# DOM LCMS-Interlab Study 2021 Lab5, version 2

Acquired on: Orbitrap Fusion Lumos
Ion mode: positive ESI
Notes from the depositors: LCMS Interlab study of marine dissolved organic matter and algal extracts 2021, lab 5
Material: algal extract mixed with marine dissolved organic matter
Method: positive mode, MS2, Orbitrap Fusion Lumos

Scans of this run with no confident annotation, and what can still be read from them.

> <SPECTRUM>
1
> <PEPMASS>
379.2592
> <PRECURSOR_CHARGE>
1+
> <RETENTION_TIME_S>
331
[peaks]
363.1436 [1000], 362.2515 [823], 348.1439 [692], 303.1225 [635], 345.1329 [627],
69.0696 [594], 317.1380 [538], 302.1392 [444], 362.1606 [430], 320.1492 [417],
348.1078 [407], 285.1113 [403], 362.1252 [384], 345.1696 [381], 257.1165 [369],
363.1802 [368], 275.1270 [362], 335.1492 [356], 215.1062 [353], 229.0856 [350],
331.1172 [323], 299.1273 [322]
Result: Low-mass fragments fit 69.0696 C5H9+.

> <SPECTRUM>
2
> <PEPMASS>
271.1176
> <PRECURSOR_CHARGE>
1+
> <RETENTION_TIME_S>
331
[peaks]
157.0494 [1000] [C7H9O4+], 115.0751 [252] [C6H11O2+], 211.1117 [170], 73.0645 [164] [C4H9O+], 211.0754 [125],
197.0960 [122], 183.1167 [120], 193.0857 [104] [C11H13O3+], 183.0802 [97], 169.1010 [92],
139.0388 [91] [C7H7O3+], 243.1013 [88], 161.0596 [86] [C10H9O2+], 225.1273 [83], 179.0701 [80] [C10H11O3+],
225.0909 [80], 155.0854 [72] [C12H11+], 197.1323 [66], 253.1223 [64], 133.0647 [63] [C9H9O+],
243.1380 [62], 229.1220 [62]
Result: Likely formula C13H18O6 ([M+H]+, ion C13H19O6+). Confidence 0.83.

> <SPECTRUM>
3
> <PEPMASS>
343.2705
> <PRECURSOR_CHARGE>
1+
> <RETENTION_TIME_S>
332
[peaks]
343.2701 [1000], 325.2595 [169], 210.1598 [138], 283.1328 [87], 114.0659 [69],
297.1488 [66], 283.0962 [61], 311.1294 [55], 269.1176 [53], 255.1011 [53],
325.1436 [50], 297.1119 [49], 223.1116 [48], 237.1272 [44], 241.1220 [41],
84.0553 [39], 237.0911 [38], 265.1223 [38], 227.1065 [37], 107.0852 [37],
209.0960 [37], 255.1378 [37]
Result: Neutral losses: H2O to 325.2595. Low-mass fragments fit 114.0659 C4H8N3O+, 107.0852 C8H11+, 84.0553 C3H6N3+.

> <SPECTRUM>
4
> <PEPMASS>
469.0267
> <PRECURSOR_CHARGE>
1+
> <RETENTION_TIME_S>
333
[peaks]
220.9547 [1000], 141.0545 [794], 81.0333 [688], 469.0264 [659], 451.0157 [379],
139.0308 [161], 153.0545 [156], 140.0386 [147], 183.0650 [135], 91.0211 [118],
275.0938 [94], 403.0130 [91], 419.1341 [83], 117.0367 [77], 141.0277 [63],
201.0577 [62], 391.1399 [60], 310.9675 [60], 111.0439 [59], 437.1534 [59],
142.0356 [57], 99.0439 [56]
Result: Neutral losses: H2O to 451.0157. Low-mass fragments fit 153.0545 C8H9O3+, 141.0545 C7H9O3+, 111.0439 C6H7O2+, 99.0439 C5H7O2+, 81.0333 C5H5O+.

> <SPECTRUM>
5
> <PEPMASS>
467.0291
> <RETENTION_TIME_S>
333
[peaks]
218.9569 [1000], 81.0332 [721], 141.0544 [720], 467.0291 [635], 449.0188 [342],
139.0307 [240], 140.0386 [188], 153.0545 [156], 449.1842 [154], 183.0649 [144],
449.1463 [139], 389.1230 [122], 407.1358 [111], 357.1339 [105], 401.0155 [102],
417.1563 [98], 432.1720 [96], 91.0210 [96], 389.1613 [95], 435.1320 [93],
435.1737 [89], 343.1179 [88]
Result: Neutral losses: H2O to 449.0188. Low-mass fragments fit 153.0545 C8H9O3+, 141.0544 C7H9O3+, 81.0332 C5H5O+.

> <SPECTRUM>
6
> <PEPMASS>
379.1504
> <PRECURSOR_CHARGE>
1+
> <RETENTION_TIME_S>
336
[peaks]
379.1499 [1000] [C18H23N2O7+ (precursor)], 291.1340 [392] [C15H19N2O4+], 351.1551 [203] [C17H23N2O6+], 259.1079 [122] [C14H15N2O3+], 273.1236 [89] [C15H17N2O3+],
319.1290 [85] [C16H19N2O5+], 241.0973 [64] [C14H13N2O2+], 305.1134 [63] [C15H17N2O5+], 217.0973 [57] [C12H13N2O2+], 245.0922 [51] [C13H13N2O3+],
301.1185 [45] [C16H17N2O4+], 249.1236 [43] [C13H17N2O3+], 361.1652 [36], 277.1188 [36] [C14H17N2O4+], 236.0918 [33] [C12H14NO4+],
304.1179 [32] [C16H18NO5+], 309.1445 [29] [C15H21N2O5+], 301.1435 [29], 303.1340 [27] [C16H19N2O4+], 254.1023 [27] [C12H16NO5+],
347.1242 [27] [C17H19N2O6+], 227.1068 [26] [C15H15O2+]
Result: Best ion formula, uncertain: C18H23N2O7+. Confidence 0.89.

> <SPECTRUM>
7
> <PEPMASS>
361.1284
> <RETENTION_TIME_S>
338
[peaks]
361.1282 [1000] [C19H21O7+ (precursor)], 343.1541 [470], 315.1590 [398], 301.1069 [385] [C17H17O5+], 255.1014 [376] [C16H15O3+],
227.1065 [358] [C15H15O2+], 301.1434 [353], 255.1378 [345] [C17H19O2+], 241.1221 [333] [C16H17O2+], 283.0963 [333] [C17H15O4+],
287.1277 [315] [C17H19O4+], 241.0858 [310] [C15H13O3+], 273.1119 [303] [C16H17O4+], 343.1179 [292] [C19H19O6+], 269.1170 [291] [C17H17O3+],
213.0908 [291] [C14H13O2+], 283.1329 [280] [C18H19O3+], 315.1226 [276] [C18H19O5+], 297.1483 [218], 185.0960 [207] [C13H13O+],
329.1391 [206], 211.1117 [204] [C15H15O+]
Result: Composition C19H21O7+; not identified further. Confidence 0.96.

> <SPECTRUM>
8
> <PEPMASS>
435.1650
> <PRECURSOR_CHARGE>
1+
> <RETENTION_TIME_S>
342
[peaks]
435.1652 [1000] [C22H27O9+ (precursor)], 417.1553 [256], 357.1331 [223] [C20H21O6+], 417.1926 [211], 389.1600 [198] [C21H25O7+],
375.1452 [173], 403.1435 [169], 329.1382 [167] [C19H21O5+], 297.1120 [156] [C18H17O4+], 311.1278 [146] [C19H19O4+],
339.1227 [140] [C20H19O5+], 269.1169 [138] [C17H17O3+], 343.1180 [137] [C19H19O6+], 283.1332 [133] [C18H19O3+], 315.1225 [132] [C18H19O5+],
385.1291 [131], 325.1074 [128] [C19H17O5+], 325.1434 [117] [C20H21O4+], 255.1013 [115] [C16H15O3+], 227.1064 [113] [C15H15O2+],
283.0963 [112] [C17H15O4+], 371.1495 [110]
Result: Composition C22H27O9+; not identified further. Confidence 0.99.

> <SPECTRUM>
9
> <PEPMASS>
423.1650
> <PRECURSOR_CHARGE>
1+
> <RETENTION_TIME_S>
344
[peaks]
423.1651 [1000] [C21H27O9+ (precursor)], 345.1334 [465] [C19H21O6+], 391.1394 [437], 405.1547 [403] [C21H25O8+], 285.1121 [366] [C17H17O4+],
373.1285 [332] [C20H21O7+], 327.1226 [317] [C19H19O5+], 363.1443 [312] [C19H23O7+], 299.1278 [297] [C18H19O4+], 303.1226 [295] [C17H19O5+],
257.1171 [271] [C16H17O3+], 377.1595 [266] [C20H25O7+], 331.1179 [254] [C18H19O6+], 313.1065 [240] [C18H17O5+], 243.1013 [232] [C15H15O3+],
271.0966 [227] [C16H15O4+], 359.1492 [219] [C20H23O6+], 267.1012 [212], 317.1383 [204] [C18H21O5+], 215.1066 [200] [C14H15O2+],
271.1329 [187] [C17H19O3+], 229.0858 [183] [C14H13O3+]
Result: Likely formula C21H26O9 ([M+H]+, ion C21H27O9+). Confidence 0.90.

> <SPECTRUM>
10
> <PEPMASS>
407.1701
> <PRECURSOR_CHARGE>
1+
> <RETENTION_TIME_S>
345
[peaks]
407.1706 [1000] [C21H27O8+ (precursor)], 375.1176 [454], 329.1382 [421] [C19H21O5+], 389.1595 [414] [C21H25O7+], 269.1171 [296] [C17H17O3+],
315.1226 [292] [C18H19O5+], 375.1460 [287], 361.1649 [281] [C20H25O6+], 347.1493 [267] [C19H23O6+], 241.1219 [264] [C16H17O2+],
357.1071 [253], 311.1275 [250] [C19H19O4+], 301.1435 [249] [C18H21O4+], 389.2797 [241], 255.1014 [236] [C16H15O3+],
227.1063 [227] [C15H15O2+], 347.1127 [225] [C18H19O7+], 283.1329 [225] [C18H19O3+], 389.1234 [223], 287.1276 [212] [C17H19O4+],
297.0867 [207], 343.1542 [201] [C20H23O5+]
Result: Likely formula C21H26O8 ([M+H]+, ion C21H27O8+). Confidence 0.88.

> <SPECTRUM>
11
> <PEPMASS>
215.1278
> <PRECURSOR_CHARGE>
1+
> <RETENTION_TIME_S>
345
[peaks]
133.1009 [1000] [C10H13+], 215.1275 [579] [C11H19O4+ (precursor)], 151.1115 [461] [C10H15O+], 109.1009 [330] [C8H13+], 91.0539 [311] [C7H7+],
67.0540 [213] [C5H7+], 161.0958 [211] [C11H13O+], 105.0696 [205] [C8H9+], 107.0852 [183] [C8H11+], 81.0695 [138] [C6H9+],
143.0853 [121] [C11H11+], 187.1114 [94], 169.1009 [89], 93.0696 [89] [C7H9+], 119.0852 [88] [C9H11+],
155.0852 [88], 179.1063 [80] [C11H15O2+], 131.0853 [78] [C10H11+], 95.0488 [76] [C6H7O+], 159.0802 [68],
187.0751 [68], 173.0957 [66]
Result: Tentatively the lipid FA 11:2;O2 (C11H18O4, [M+H]+). Confidence 0.59.

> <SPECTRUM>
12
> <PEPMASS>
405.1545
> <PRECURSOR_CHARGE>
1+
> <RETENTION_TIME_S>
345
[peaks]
405.1547 [1000] [C21H25O8+ (precursor)], 387.1447 [336], 327.1226 [294] [C19H19O5+], 345.1336 [269] [C19H21O6+], 387.1806 [267],
299.1277 [256] [C18H19O4+], 285.1121 [250] [C17H17O4+], 359.1488 [230] [C20H23O6+], 267.1013 [191] [C17H15O3+], 373.1293 [189],
281.1170 [189] [C18H17O3+], 341.1382 [179] [C20H21O5+], 359.1852 [174], 239.1065 [172] [C16H15O2+], 257.1170 [161] [C16H17O3+],
271.0962 [160] [C16H15O4+], 327.1590 [156] [C20H23O4+], 285.1484 [156] [C18H21O3+], 313.1435 [147] [C19H21O4+], 313.1068 [146] [C18H17O5+],
253.0858 [143] [C16H13O3+], 267.1378 [142] [C18H19O2+]
Result: Composition C21H25O8+; not identified further. Confidence 1.00.

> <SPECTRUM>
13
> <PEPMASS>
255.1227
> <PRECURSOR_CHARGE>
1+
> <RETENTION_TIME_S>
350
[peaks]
149.0596 [1000] [C9H9O2+], 223.0964 [729] [C12H15O4+], 163.0752 [694] [C10H11O2+], 135.0803 [619] [C9H11O+], 121.0646 [481] [C8H9O+],
181.0857 [433] [C10H13O3+], 195.1014 [343] [C11H15O3+], 107.0490 [323] [C7H7O+], 177.0908 [249] [C11H13O2+], 191.0701 [215] [C11H11O3+],
107.0853 [201] [C8H11+], 195.1168 [199], 227.1065 [174], 209.1324 [157], 181.1009 [148],
205.0858 [148] [C12H13O3+], 195.0802 [137], 149.0960 [134] [C10H13O+], 209.0959 [128], 93.0697 [124] [C7H9+],
117.0696 [108] [C9H9+], 227.1428 [101]
Result: Likely formula C13H18O5 ([M+H]+, ion C13H19O5+). Confidence 0.85.

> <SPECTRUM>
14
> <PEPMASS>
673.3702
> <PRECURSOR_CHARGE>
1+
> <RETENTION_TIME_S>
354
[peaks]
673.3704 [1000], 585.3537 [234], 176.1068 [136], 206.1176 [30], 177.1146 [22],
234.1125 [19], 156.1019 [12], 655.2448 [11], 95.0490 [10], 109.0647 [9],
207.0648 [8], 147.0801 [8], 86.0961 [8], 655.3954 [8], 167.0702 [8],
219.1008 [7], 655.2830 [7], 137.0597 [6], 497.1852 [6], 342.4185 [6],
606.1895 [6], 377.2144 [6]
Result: Tentative formulas, best first: C36H53N2O10+ (score 0.10, explains 81%).

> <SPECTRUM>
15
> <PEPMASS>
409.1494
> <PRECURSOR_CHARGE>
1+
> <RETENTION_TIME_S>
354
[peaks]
188.9093 [1000], 332.9516 [616], 273.1120 [273] [C16H17O4+], 333.1329 [269] [C18H21O6+], 287.1278 [226] [C17H19O4+],
361.1279 [218] [C19H21O7+], 315.1230 [214] [C18H19O5+], 319.1176 [208] [C17H19O6+], 181.0261 [191], 259.0965 [176] [C15H15O4+],
245.1173 [158] [C15H17O3+], 231.1014 [157] [C14H15O3+], 301.1071 [155] [C17H17O5+], 227.1065 [150] [C15H15O2+], 376.1468 [149],
351.1448 [145], 217.0857 [145] [C13H13O3+], 152.9325 [140], 291.1223 [135] [C16H19O5+], 393.1545 [134],
365.1596 [133] [C19H25O7+], 379.1400 [131]
Result: Likely formula C20H24O9 ([M+H]+, ion C20H25O9+). Confidence 0.78.
